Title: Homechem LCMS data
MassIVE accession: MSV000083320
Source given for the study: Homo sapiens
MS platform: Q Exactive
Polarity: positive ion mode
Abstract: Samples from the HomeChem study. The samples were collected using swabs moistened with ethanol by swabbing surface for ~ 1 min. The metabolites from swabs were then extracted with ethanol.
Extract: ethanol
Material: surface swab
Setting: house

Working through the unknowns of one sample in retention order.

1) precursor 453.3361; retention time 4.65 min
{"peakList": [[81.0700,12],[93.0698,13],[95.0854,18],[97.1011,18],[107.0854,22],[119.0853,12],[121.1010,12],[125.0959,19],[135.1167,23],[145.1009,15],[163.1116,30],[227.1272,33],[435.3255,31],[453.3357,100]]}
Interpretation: Ion formula probably C30H45O3+.
Peaks: 453.3357 C30H45O3+ precursor; 435.3255 C30H43O2+; 163.1116 C11H15O+; 145.1009 C11H13+; 135.1167 C10H15+; 119.0853 C9H11+; 107.0854 C8H11+; 97.1011 C7H13+; 95.0854 C7H11+; 93.0698 C7H9+; 81.0700 C6H9+

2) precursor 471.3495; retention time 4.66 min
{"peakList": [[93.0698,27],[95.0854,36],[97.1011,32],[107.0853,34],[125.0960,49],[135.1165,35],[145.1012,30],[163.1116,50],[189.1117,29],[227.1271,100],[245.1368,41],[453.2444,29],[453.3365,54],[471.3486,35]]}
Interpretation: Small ions: 163.1116 C11H15O+, 145.1012 C11H13+, 135.1165 C10H15+, 107.0853 C8H11+, 97.1011 C7H13+, 95.0854 C7H11+, 93.0698 C7H9+.

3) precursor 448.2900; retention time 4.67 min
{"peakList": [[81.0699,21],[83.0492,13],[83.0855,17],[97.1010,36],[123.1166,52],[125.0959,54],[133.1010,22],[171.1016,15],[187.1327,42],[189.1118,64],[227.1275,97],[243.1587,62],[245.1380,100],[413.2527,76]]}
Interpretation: Ion formula probably C22H42NO8+.
Peaks: 413.2527 C22H37O7+; 245.1380 C12H21O5+; 243.1587 C13H23O4+; 227.1275 C12H19O4+; 189.1118 C9H17O4+; 187.1327 C10H19O3+; 171.1016 C9H15O3+; 133.1010 C10H13+; 123.1166 C9H15+; 97.1010 C7H13+; 83.0855 C6H11+; 83.0492 C5H7O+; 81.0699 C6H9+

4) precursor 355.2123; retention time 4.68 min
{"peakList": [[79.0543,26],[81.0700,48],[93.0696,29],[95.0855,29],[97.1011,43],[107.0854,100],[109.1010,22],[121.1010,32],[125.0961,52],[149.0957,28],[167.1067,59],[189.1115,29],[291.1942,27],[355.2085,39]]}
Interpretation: Likely formula C19H30O6 ([M+H]+, ion C19H31O6+).
Peaks: 355.2085 C19H31O6+ precursor; 291.1942 C18H27O3+; 189.1115 C9H17O4+; 167.1067 C10H15O2+; 149.0957 C10H13O+; 109.1010 C8H13+; 107.0854 C8H11+; 97.1011 C7H13+; 95.0855 C7H11+; 93.0696 C7H9+; 81.0700 C6H9+; 79.0543 C6H7+

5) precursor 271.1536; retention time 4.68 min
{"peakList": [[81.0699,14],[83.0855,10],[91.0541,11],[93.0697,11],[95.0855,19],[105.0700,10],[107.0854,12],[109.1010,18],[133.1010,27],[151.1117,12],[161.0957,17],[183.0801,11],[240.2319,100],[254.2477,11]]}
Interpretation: Ion formula probably C14H23O5+. Possibly formed in the source.
Peaks: 183.0801 C13H11O+; 161.0957 C11H13O+; 151.1117 C10H15O+; 133.1010 C10H13+; 109.1010 C8H13+; 107.0854 C8H11+; 105.0700 C8H9+; 95.0855 C7H11+; 93.0697 C7H9+; 91.0541 C7H7+; 83.0855 C6H11+; 81.0699 C6H9+

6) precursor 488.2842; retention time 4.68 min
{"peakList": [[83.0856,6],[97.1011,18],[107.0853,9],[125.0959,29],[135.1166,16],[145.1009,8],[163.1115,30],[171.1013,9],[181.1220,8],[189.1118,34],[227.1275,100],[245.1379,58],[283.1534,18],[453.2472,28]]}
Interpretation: Mass differences fit H2O + NH3 to 453.2472. Formula candidates: C24H42NO9+ 0.78. If right, neutral C24H38O9, [M+NH4]+. Assuming C24H42NO9+: assigned ions: 453.2472 C24H37O8+, 283.1534 C15H23O5+, 245.1379 C12H21O5+, 227.1275 C12H19O4+, 189.1118 C9H17O4+, 181.1220 C11H17O2+, 171.1013 C9H15O3+, 163.1115 C11H15O+, 145.1009 C11H13+, 135.1166 C10H15+, 107.0853 C8H11+, 97.1011 C7H13+, 83.0856 C6H11+.

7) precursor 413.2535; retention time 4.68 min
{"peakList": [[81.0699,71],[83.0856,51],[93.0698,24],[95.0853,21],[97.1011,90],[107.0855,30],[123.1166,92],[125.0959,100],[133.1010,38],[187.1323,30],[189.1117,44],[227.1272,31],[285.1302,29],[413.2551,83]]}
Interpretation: Ion formula probably C22H37O7+.
Peaks: 413.2551 C22H37O7+ precursor; 227.1272 C12H19O4+; 189.1117 C9H17O4+; 187.1323 C10H19O3+; 133.1010 C10H13+; 123.1166 C9H15+; 107.0855 C8H11+; 97.1011 C7H13+; 95.0853 C7H11+; 93.0698 C7H9+; 83.0856 C6H11+; 81.0699 C6H9+

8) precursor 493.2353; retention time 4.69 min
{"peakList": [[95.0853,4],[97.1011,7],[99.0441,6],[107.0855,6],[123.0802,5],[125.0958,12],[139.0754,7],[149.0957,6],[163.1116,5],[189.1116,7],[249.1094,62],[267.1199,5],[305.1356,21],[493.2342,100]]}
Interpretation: Small ions: 163.1116 C11H15O+, 107.0855 C8H11+, 99.0441 C5H7O2+, 97.1011 C7H13+, 95.0853 C7H11+.

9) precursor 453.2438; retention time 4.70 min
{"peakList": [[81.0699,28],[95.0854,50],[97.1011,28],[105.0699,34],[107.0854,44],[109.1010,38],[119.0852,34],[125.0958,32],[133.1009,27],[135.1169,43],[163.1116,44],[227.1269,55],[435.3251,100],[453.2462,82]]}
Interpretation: Ion formula probably C22H38NaO8+. This ion alone may not settle the call.
Peaks: 453.2462 C22H38NaO8+ precursor; 227.1269 C12H19O4+; 163.1116 C11H15O+; 135.1169 C10H15+; 133.1009 C10H13+; 119.0852 C9H11+; 109.1010 C8H13+; 107.0854 C8H11+; 105.0699 C8H9+; 97.1011 C7H13+; 95.0854 C7H11+; 81.0699 C6H9+

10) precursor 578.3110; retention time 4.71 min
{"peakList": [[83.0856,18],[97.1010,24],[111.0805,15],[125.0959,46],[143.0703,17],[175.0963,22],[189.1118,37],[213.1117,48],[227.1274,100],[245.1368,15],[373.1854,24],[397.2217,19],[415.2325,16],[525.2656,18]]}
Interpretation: Small ions: 143.0703 C7H11O3+, 111.0805 C7H11O+, 97.1010 C7H13+, 83.0856 C6H11+.

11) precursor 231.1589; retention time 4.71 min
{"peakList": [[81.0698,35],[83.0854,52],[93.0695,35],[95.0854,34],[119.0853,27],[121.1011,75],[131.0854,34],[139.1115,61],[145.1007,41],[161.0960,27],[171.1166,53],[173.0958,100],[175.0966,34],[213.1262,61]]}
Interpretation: Likely formula C12H22O4 ([M+H]+, ion C12H23O4+).
Peaks: 175.0966 C8H15O4+; 161.0960 C11H13O+; 145.1007 C11H13+; 139.1115 C9H15O+; 131.0854 C10H11+; 119.0853 C9H11+; 95.0854 C7H11+; 93.0695 C7H9+; 83.0854 C6H11+; 81.0698 C6H9+

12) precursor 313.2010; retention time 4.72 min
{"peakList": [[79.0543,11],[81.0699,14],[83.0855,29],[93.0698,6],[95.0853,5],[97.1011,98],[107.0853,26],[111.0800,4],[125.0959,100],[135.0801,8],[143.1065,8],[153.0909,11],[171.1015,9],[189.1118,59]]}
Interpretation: Ion formula probably C17H29O5+.
Peaks: 189.1118 C9H17O4+; 171.1015 C9H15O3+; 153.0909 C9H13O2+; 143.1065 C8H15O2+; 107.0853 C8H11+; 97.1011 C7H13+; 95.0853 C7H11+; 93.0698 C7H9+; 83.0855 C6H11+; 81.0699 C6H9+; 79.0543 C6H7+

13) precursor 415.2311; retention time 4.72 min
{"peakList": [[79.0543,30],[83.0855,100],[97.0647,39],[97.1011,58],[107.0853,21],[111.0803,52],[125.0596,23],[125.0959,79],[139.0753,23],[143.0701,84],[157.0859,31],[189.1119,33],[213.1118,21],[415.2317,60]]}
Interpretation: Ion formula probably C21H35O8+.
Peaks: 415.2317 C21H35O8+ precursor; 213.1118 C11H17O4+; 189.1119 C9H17O4+; 157.0859 C8H13O3+; 143.0701 C7H11O3+; 139.0753 C8H11O2+; 125.0596 C7H9O2+; 111.0803 C7H11O+; 107.0853 C8H11+; 97.1011 C7H13+; 97.0647 C6H9O+; 83.0855 C6H11+; 79.0543 C6H7+

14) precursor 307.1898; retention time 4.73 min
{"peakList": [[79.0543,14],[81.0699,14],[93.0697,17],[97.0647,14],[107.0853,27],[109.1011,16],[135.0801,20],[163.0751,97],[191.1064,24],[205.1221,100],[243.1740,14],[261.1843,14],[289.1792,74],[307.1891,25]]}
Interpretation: Tentatively the lipid FA 18:5;O2 (C18H26O4, [M+H]+).
Peaks: 307.1891 C18H27O4+ precursor; 289.1792 C18H25O3+; 261.1843 C17H25O2+; 243.1740 C17H23O+; 205.1221 C13H17O2+; 191.1064 C12H15O2+; 163.0751 C10H11O2+; 109.1011 C8H13+; 107.0853 C8H11+; 97.0647 C6H9O+; 93.0697 C7H9+; 81.0699 C6H9+; 79.0543 C6H7+

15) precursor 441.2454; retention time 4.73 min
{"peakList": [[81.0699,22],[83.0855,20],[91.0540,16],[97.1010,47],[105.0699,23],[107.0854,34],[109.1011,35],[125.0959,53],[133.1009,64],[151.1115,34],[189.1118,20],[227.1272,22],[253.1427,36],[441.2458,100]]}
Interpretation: Ion formula probably C23H37O8+. Possibly formed in the source.
Peaks: 441.2458 C23H37O8+ precursor; 253.1427 C14H21O4+; 227.1272 C12H19O4+; 189.1118 C9H17O4+; 151.1115 C10H15O+; 133.1009 C10H13+; 109.1011 C8H13+; 107.0854 C8H11+; 105.0699 C8H9+; 97.1010 C7H13+; 91.0540 C7H7+; 83.0855 C6H11+; 81.0699 C6H9+

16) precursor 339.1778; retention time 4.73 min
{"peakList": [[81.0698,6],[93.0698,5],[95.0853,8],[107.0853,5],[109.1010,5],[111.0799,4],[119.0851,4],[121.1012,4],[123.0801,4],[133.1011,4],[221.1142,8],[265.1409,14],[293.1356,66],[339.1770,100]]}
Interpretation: Mass differences fit C2H6O to 293.1356. Small ions: 133.1011 C10H13+, 119.0851 C9H11+, 109.1010 C8H13+, 107.0853 C8H11+, 95.0853 C7H11+, 93.0698 C7H9+, 81.0698 C6H9+. Formula candidates: C16H28NaO6+ 0.14.

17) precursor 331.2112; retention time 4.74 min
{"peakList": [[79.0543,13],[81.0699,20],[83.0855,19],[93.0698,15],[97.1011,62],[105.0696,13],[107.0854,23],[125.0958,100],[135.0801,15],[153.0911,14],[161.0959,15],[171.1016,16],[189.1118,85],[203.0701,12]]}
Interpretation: Likely formula C17H30O6 ([M+H]+, ion C17H31O6+).
Peaks: 189.1118 C9H17O4+; 171.1016 C9H15O3+; 161.0959 C11H13O+; 153.0911 C9H13O2+; 107.0854 C8H11+; 105.0696 C8H9+; 97.1011 C7H13+; 93.0698 C7H9+; 83.0855 C6H11+; 81.0699 C6H9+; 79.0543 C6H7+

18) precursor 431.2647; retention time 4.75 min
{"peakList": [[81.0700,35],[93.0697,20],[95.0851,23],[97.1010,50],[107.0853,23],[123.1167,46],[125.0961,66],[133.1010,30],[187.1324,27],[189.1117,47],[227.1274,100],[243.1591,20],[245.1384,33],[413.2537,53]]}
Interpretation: Ion formula probably C22H39O8+.
Peaks: 413.2537 C22H37O7+; 245.1384 C12H21O5+; 243.1591 C13H23O4+; 227.1274 C12H19O4+; 189.1117 C9H17O4+; 187.1324 C10H19O3+; 133.1010 C10H13+; 123.1167 C9H15+; 107.0853 C8H11+; 97.1010 C7H13+; 95.0851 C7H11+; 93.0697 C7H9+; 81.0700 C6H9+

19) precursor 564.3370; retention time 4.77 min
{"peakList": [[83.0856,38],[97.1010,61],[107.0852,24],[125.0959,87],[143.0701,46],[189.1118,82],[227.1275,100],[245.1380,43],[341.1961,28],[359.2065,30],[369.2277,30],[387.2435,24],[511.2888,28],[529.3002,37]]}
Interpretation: Ion formula probably C27H50NO11+.
Peaks: 529.3002 C27H45O10+; 511.2888 C27H43O9+; 369.2277 C20H33O6+; 359.2065 C18H31O7+; 341.1961 C18H29O6+; 245.1380 C12H21O5+; 227.1275 C12H19O4+; 189.1118 C9H17O4+; 143.0701 C7H11O3+; 107.0852 C8H11+; 97.1010 C7H13+; 83.0856 C6H11+

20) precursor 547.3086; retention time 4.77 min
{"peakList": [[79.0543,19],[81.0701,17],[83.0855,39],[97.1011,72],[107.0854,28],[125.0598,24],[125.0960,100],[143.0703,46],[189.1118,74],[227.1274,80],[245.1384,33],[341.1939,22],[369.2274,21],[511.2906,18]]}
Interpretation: Ion formula probably C27H47O11+.
Peaks: 511.2906 C27H43O9+; 369.2274 C20H33O6+; 341.1939 C18H29O6+; 245.1384 C12H21O5+; 227.1274 C12H19O4+; 189.1118 C9H17O4+; 143.0703 C7H11O3+; 125.0598 C7H9O2+; 107.0854 C8H11+; 97.1011 C7H13+; 83.0855 C6H11+; 81.0701 C6H9+; 79.0543 C6H7+

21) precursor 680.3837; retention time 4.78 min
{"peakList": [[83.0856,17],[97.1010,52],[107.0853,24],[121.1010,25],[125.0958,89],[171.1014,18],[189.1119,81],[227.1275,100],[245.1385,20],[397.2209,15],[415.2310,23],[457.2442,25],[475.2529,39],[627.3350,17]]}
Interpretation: Ion formula probably C32H58NO14+.
Peaks: 627.3350 C32H51O12+; 475.2529 C23H39O10+; 457.2442 C23H37O9+; 415.2310 C21H35O8+; 397.2209 C21H33O7+; 245.1385 C12H21O5+; 227.1275 C12H19O4+; 189.1119 C9H17O4+; 171.1014 C9H15O3+; 107.0853 C8H11+; 97.1010 C7H13+; 83.0856 C6H11+

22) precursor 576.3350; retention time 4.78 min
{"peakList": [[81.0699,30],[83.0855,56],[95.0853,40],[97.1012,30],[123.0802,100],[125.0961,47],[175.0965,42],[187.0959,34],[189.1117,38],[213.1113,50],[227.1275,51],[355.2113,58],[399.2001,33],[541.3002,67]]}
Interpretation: Formula candidates: C32H50NO6S+ 0.76; C28H50NO11+ 0.12. Assuming C32H50NO6S+: peaks explained: 541.3002 C32H45O5S+, 399.2001 C24H31O3S+, 355.2113 C19H31O6+, 227.1275 C12H19O4+, 213.1113 C11H17O4+, 189.1117 C9H17O4+, 187.0959 C9H15O4+, 175.0965 C8H15O4+, 97.1012 C7H13+, 95.0853 C7H11+, 83.0855 C6H11+, 81.0699 C6H9+.

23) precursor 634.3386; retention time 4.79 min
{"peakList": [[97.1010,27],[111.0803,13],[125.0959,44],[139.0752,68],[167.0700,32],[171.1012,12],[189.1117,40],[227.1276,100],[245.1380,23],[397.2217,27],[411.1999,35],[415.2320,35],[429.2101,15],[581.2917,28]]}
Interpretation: Ion formula probably C30H52NO13+.
Peaks: 429.2101 C21H33O9+; 415.2320 C21H35O8+; 411.1999 C21H31O8+; 397.2217 C21H33O7+; 245.1380 C12H21O5+; 227.1276 C12H19O4+; 189.1117 C9H17O4+; 171.1012 C9H15O3+; 167.0700 C9H11O3+; 139.0752 C8H11O2+; 111.0803 C7H11O+; 97.1010 C7H13+

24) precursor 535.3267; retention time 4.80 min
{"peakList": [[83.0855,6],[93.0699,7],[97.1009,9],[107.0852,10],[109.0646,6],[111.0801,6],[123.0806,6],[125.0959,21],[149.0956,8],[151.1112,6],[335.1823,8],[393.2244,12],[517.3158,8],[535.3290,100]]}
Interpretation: Ion formula probably C30H47O8+. A better scan would help confirm this.
Peaks: 535.3290 C30H47O8+ precursor; 517.3158 C30H45O7+; 151.1112 C10H15O+; 149.0956 C10H13O+; 111.0801 C7H11O+; 109.0646 C7H9O+; 107.0852 C8H11+; 97.1009 C7H13+; 93.0699 C7H9+; 83.0855 C6H11+
Ranked candidates for C30H46O8 [M+H]+: Cucurbitacin H, CC1(C)C(=O)C(O)CC2C1=CCC1C2(C)C(=O)CC2(C)C(C(C)(O)C(=O)CC(O)C(C)(C)O)C(O)CC12C (0.10); CC(C)(O)C(O)CC(=O)C(C)(O)C1C(O)CC2(C)C3CC=C4C(CC(=O)C(O)C4(C)C)C3(C)C(=O)CC12C (0.08); none of these (0.82)

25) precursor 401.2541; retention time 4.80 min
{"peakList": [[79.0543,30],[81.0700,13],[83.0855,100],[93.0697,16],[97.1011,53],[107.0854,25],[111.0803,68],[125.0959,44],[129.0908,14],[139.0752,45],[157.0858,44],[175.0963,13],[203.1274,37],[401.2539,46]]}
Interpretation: Small ions: 157.0858 C8H13O3+, 129.0908 C7H13O2+, 111.0803 C7H11O+, 107.0854 C8H11+, 97.1011 C7H13+, 93.0697 C7H9+, 83.0855 C6H11+, 81.0700 C6H9+, 79.0543 C6H7+. Formula candidates: C21H37O7+ 0.44.

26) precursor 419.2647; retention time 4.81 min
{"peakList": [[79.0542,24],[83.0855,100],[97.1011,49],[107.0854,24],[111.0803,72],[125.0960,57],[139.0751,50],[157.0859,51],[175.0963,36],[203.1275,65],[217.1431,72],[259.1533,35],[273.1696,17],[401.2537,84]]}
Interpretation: Ion formula probably C21H39O8+.
Peaks: 401.2537 C21H37O7+; 273.1696 C14H25O5+; 259.1533 C13H23O5+; 217.1431 C11H21O4+; 203.1275 C10H19O4+; 175.0963 C8H15O4+; 157.0859 C8H13O3+; 139.0751 C8H11O2+; 111.0803 C7H11O+; 107.0854 C8H11+; 97.1011 C7H13+; 83.0855 C6H11+; 79.0542 C6H7+

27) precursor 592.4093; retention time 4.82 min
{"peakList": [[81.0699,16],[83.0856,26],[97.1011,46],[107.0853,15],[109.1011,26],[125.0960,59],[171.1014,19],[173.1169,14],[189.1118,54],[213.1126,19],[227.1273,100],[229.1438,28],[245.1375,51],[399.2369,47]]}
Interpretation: Small ions: 171.1014 C9H15O3+, 109.1011 C8H13+, 107.0853 C8H11+, 97.1011 C7H13+, 83.0856 C6H11+, 81.0699 C6H9+. Formula candidates: C36H54N3O4+ 0.11.

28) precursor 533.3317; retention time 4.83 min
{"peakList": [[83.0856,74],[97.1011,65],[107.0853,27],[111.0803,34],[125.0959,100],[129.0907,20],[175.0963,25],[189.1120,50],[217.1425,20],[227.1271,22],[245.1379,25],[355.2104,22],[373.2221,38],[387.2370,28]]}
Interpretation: Ion formula probably C27H49O10+.
Peaks: 387.2370 C20H35O7+; 373.2221 C19H33O7+; 355.2104 C19H31O6+; 245.1379 C12H21O5+; 227.1271 C12H19O4+; 217.1425 C11H21O4+; 189.1120 C9H17O4+; 175.0963 C8H15O4+; 129.0907 C7H13O2+; 111.0803 C7H11O+; 107.0853 C8H11+; 97.1011 C7H13+; 83.0856 C6H11+

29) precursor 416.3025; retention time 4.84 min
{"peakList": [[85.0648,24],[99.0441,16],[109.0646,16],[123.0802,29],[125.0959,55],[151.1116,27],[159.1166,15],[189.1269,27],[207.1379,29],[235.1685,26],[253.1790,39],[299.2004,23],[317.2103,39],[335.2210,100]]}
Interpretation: Small ions: 159.1166 C12H15+, 151.1116 C10H15O+, 109.0646 C7H9O+, 99.0441 C5H7O2+, 85.0648 C5H9O+.
